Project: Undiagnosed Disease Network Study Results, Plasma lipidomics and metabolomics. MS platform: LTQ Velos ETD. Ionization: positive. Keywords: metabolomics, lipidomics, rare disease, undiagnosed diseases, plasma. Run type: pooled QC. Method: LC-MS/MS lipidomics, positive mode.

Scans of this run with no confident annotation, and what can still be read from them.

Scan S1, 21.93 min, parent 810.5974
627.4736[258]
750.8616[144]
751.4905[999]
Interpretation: Tentative composition C44H86NNaO8P+. This scan alone may not settle the call. Much of the strong signal is not assigned to this ion.

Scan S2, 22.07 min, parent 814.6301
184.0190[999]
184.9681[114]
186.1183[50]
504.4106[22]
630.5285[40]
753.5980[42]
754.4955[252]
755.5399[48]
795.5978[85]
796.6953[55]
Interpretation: Tentative composition C46H89NO8P+. This scan alone may not settle the call. Much of the strong signal is not assigned to this ion.

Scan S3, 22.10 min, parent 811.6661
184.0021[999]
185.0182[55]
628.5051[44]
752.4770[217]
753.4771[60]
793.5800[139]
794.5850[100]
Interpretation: Tentative composition C47H92N2O6P+. This scan alone may not settle the call.

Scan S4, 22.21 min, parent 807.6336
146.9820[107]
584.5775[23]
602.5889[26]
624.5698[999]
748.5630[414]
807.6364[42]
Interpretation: Tentatively the lipid SM 40:2;O2 (C45H89N2O6P, [M+Na]+).

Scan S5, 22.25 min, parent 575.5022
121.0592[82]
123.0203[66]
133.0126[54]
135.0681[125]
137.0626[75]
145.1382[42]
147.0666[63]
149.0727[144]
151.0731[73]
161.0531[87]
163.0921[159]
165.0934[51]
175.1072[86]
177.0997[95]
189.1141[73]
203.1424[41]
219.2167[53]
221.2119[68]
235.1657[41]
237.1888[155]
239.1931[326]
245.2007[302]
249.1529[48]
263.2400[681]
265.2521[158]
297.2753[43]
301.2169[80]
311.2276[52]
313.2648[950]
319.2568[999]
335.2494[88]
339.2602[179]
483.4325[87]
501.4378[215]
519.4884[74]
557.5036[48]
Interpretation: The ion is C37H67O4+. This scan alone may not settle the call. Much of the strong signal is not assigned to this ion.

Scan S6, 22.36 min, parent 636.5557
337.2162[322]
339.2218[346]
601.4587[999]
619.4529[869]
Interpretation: The ion is C39H74NO5+. This scan alone may not settle the call. Much of the strong signal is not assigned to this ion.

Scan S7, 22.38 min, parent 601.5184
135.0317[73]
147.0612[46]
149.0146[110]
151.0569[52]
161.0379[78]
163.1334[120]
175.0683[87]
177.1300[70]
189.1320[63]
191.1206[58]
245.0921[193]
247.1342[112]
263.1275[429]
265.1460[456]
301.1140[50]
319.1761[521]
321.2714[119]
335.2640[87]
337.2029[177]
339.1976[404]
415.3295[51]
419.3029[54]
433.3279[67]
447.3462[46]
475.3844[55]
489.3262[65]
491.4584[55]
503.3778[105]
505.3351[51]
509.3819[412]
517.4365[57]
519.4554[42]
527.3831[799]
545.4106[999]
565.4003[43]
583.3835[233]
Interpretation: Tentative composition C39H69O4+. This scan alone may not settle the call. Much of the strong signal is not assigned to this ion.

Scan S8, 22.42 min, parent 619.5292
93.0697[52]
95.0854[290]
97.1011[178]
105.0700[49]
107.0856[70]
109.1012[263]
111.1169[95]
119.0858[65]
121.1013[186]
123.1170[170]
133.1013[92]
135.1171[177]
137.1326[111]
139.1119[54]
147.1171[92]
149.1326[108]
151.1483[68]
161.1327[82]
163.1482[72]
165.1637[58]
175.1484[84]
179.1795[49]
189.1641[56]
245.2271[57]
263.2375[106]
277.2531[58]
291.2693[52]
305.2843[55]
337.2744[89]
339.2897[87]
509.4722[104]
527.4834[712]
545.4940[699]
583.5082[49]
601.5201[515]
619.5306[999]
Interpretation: Fragments: 601.5201 C39H69O4+, 545.4940 C36H65O3+, 527.4834 C36H63O2+, 95.0854 C7H11+. Tentative composition C39H71O5+.

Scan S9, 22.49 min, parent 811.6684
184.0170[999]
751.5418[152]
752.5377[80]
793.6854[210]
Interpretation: Tentative composition C47H92N2O6P+. This scan alone may not settle the call.

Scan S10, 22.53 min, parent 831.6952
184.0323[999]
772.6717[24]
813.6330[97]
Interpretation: Tentative composition C47H96N2O7P+. This scan alone may not settle the call.

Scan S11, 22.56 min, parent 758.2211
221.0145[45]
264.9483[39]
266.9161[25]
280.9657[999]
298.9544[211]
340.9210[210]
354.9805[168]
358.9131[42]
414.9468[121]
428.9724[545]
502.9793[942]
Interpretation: Reads as siloxane background ion. This scan alone may not settle the call.

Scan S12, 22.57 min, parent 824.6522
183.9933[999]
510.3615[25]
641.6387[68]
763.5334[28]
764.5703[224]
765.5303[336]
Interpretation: Tentative composition C48H91NO7P+. This scan alone may not settle the call.

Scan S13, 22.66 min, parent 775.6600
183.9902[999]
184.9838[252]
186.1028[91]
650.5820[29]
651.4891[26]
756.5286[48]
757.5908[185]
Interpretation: Tentative composition C44H90N2O6P+. What was isolated is the M+2 isotope of that ion.

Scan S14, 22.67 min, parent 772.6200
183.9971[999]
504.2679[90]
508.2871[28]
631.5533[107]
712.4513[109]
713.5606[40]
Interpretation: Tentative composition C44H87NO7P+. Much of the strong signal is not assigned to this ion.

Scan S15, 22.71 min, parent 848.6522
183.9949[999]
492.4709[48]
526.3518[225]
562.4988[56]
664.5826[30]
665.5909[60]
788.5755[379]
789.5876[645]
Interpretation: Tentative composition C50H91NO7P+. This scan alone may not settle the call.

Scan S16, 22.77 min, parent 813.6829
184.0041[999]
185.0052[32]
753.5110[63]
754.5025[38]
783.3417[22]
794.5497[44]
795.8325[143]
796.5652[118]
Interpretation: Tentative composition C47H94N2O6P+. This scan alone may not settle the call.
